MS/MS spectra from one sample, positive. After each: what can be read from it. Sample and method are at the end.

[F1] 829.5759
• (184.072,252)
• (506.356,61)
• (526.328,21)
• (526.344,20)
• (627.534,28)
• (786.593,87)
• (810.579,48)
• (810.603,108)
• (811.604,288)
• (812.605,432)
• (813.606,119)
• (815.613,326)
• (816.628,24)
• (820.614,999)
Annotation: Best ion formula, uncertain: C47H83NaO8P+. Another ion of the same compound would help confirm this. Some main peaks are unassigned, so the spectrum may be mixed. Retention time: 416 s.

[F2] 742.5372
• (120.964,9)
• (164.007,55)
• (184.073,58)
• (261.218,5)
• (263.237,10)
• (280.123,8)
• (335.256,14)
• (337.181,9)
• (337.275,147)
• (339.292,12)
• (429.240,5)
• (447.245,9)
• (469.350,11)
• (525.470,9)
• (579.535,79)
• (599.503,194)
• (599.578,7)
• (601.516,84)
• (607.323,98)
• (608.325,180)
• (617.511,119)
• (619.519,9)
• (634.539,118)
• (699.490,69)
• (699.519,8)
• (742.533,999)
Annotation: Best ion formula, uncertain: C39H78NNaO8P+. A better scan would help confirm this. Retention time: 443 s.
Peak assignments: m/z 164.007 C2H8NNaO4P+ | m/z 337.275 C21H37O3+ | m/z 447.245 C20H41NaO7P+ | m/z 525.470 C36H61O2+ | m/z 601.516 C37H70NaO4+ | m/z 617.511 C37H70NaO5+ | m/z 699.490 C37H73NaO8P+ (loss of C2H5N) | m/z 742.533 precursor

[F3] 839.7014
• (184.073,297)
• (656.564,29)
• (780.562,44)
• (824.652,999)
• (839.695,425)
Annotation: Best ion formula, uncertain: C49H96N2O6P+. A better scan would help confirm this. Retention time: 477 s.

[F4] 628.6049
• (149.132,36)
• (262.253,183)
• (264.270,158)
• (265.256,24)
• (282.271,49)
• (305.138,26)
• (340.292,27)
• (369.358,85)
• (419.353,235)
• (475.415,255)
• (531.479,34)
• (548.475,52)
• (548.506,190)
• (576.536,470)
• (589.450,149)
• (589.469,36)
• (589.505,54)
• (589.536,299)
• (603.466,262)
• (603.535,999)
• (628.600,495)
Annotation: Best ion formula, uncertain: C42H78NO2+. Another ion of the same compound would help confirm this. Some main peaks are unassigned, so the spectrum may be mixed. Retention time: 491 s.

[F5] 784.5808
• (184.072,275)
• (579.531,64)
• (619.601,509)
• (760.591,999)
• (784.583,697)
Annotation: Best ion formula, uncertain: C44H83NO8P+. Retention time: 503 s.

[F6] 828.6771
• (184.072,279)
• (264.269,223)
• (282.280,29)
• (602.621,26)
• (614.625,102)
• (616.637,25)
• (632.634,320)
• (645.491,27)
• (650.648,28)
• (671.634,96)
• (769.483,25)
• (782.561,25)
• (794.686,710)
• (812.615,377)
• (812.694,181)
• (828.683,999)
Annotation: Best ion formula, uncertain: C48H95NO7P+. A better scan would help confirm this. Retention time: 508 s.

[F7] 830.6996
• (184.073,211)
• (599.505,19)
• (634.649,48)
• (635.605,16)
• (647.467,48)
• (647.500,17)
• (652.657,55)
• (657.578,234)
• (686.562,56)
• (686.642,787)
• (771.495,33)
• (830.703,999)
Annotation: Likely the lipid PC O-40:1 (C48H96NO7P, [M+H]+). A better scan would help confirm this. Retention time: 546 s.
Peak assignments: m/z 184.073 C5H15NO4P+ | m/z 634.649 C42H84NO2+ | m/z 830.703 precursor

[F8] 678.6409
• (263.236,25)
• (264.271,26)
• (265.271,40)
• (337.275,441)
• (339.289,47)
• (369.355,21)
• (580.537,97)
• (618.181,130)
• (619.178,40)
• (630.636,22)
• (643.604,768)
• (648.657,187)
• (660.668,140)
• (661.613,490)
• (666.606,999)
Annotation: The ion is C43H84NO4+. Likely class: Glycerolipids. A better scan would help confirm this. Retention time: 549 s.
Peak assignments: m/z 337.275 C21H37O3+ | m/z 339.289 C21H39O3+ | m/z 643.604 C43H79O3+ (loss of H2O + NH3) | m/z 661.613 C43H81O4+ (loss of NH3)

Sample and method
Sample origin: Mus musculus
Treatment: maternal Western diet plus BPA
Material: plasma
Time: 10 months
Title: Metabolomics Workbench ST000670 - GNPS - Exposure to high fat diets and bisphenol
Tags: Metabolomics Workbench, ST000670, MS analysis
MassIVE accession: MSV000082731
